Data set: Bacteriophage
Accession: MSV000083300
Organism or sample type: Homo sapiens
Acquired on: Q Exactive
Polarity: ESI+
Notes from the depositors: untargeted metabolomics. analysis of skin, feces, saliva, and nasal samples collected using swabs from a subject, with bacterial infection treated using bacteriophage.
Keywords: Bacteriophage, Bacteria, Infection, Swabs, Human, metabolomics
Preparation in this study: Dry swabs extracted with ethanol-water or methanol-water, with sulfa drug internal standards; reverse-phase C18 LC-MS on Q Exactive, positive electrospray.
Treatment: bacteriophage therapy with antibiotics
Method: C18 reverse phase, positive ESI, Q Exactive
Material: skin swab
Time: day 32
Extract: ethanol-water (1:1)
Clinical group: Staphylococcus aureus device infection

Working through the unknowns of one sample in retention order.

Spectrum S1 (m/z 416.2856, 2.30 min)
Strong [above 20% of base peak]: m/z 371.228 [C16H35O9+] 177.112 [C8H17O4+] 133.086 [C6H13O3+] 89.060 [C4H9O2+]
Weak [below 20%]: m/z 416.285 [C18H42NO9+ precursor] 327.201 283.174 221.139 107.070 87.044
What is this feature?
C18H42NO9+; most likely C18H38O9 as [M+NH4]+. No structure assigned. Class: Organooxygen compounds. Estimated probability 0.84.
Structure candidates for C18H38O9 [M+NH4]+, most likely first: 3,6,9,12,15,18,21,24-octaoxahexacosan-1-ol, CCOCCOCCOCCOCCOCCOCCOCCOCCO (41%); not listed (59%)

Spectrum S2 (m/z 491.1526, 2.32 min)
Strong [above 20% of base peak]: m/z 491.153 [C22H28NaO11+ precursor] 461.144
Weak [below 20%]: m/z 450.348 264.060 [C11H13NaO6+•] 234.050 [C10H11NaO5+•] 205.047 [C9H10NaO4+] 203.031 [C9H8NaO4+] 75.066 64.003
What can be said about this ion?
C22H28NaO11+; most likely C22H28O11 as [M+Na]+. No structure assigned. Estimated probability 0.79.
Structure candidates for C22H28O11 [M+Na]+, most likely first: COc1cc(C(O)C(CO)Oc2c(OC)cc(C(=O)C(O)CO)cc2OC)cc(OC)c1O (in silico) (13%); not listed (87%)

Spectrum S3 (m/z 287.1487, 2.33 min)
Strong [above 20% of base peak]: m/z 213.112 [C11H17O4+] 195.102 [C11H15O3+] 167.070 [C9H11O3+] 163.076 107.049 [C7H7O+]
Weak [below 20%]: m/z 287.150 [C14H23O6+ precursor] 241.101 211.097 [C11H15O4+] 193.086 [C11H13O3+] 177.035 173.064 172.060 153.806 137.060 [C8H9O2+] 135.080 [C9H11O+] 121.064 85.040
Best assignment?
Tentatively COc1cc(CCCO)cc(OC)c1OC(CO)CO (C14H22O6, [M+H]+). Class: Benzene and substituted derivatives. Estimated probability 0.67.
Structure candidates for C14H22O6 [M+H]+, most likely first: COc1cc(CCCO)cc(OC)c1OC(CO)CO (67%); not listed (33%)

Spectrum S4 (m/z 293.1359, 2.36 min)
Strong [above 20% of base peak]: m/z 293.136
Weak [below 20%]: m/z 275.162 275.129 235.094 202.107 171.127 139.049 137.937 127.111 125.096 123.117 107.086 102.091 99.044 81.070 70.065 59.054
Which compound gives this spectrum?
Low-mass fragments fit 125.096 C8H13O+, 123.117 C9H15+, 107.086 C8H11+, 102.091 C5H12NO+, 81.070 C6H9+, 70.065 C4H8N+. Possible markers: 70.065 (proline immonium). Formula: undetermined. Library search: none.

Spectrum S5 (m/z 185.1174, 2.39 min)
Strong [above 20% of base peak]: m/z 167.107 [C10H15O2+] 153.055 142.123 139.112 [C9H15O+] 125.060 [C7H9O2+] 123.117 [C9H15+] 121.101 [C9H13+] 107.086 [C8H11+] 82.065 81.070 [C6H9+] 72.045 71.050 [C4H7O+]
Weak [below 20%]: m/z 154.063 149.096 [C10H13O+] 125.096 [C8H13O+] 124.112 97.065 [C6H9O+] 95.086 [C7H11+] 93.070 [C7H9+] 84.960 79.055 [C6H7+] 71.086 [C5H11+]
What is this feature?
C10H17O3+; most likely C10H16O3 as [M+H]+. No structure assigned. Estimated probability 0.83.

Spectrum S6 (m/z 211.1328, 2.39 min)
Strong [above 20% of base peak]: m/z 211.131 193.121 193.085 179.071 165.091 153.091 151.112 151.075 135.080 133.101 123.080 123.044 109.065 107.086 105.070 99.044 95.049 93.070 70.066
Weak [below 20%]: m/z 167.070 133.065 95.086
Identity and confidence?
Precursor loses C2H6O to 165.091, C2H4O2 to 151.112. Low-mass fragments fit 153.091 C9H13O2+, 151.112 C10H15O+, 135.080 C9H11O+, 133.101 C10H13+, 123.080 C8H11O+, 123.044 C7H7O2+, 109.065 C7H9O+, 107.086 C8H11+, 105.070 C8H9+, 99.044 C5H7O2+, 95.086 C7H11+, 95.049 C6H7O+, 93.070 C7H9+. Formula: undetermined. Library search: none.

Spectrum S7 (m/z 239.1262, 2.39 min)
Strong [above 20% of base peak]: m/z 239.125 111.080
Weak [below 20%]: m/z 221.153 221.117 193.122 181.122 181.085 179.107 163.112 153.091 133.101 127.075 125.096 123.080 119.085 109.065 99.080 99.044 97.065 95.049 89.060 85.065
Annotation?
Precursor loses H2O to 221.117, CH2O2 to 193.122. Low-mass fragments fit 163.112 C11H15O+, 133.101 C10H13+, 127.075 C7H11O2+, 125.096 C8H13O+, 123.080 C8H11O+, 119.085 C9H11+, 111.080 C7H11O+, 109.065 C7H9O+, 99.080 C6H11O+, 99.044 C5H7O2+, 97.065 C6H9O+, 95.049 C6H7O+, 89.060 C4H9O2+, 85.065 C5H9O+. Formula: undetermined. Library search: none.

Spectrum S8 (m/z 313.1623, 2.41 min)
Strong [above 20% of base peak]: m/z 313.162 [C14H26NaO6+ precursor] 151.039 [C8H7O3+]
Weak [below 20%]: m/z 295.152 [C14H24NaO5+] 295.081 209.118 [C12H17O3+] 170.058 [C8H10O4+•] 169.049 [C8H9O4+] 151.075 [C9H11O2+] 135.044 [C8H7O2+] 129.052 [C4H10NaO3+] 114.849 81.033 [C5H5O+] 50.049
Which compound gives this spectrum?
Tentative composition C14H26NaO6+. Estimated probability 0.55.
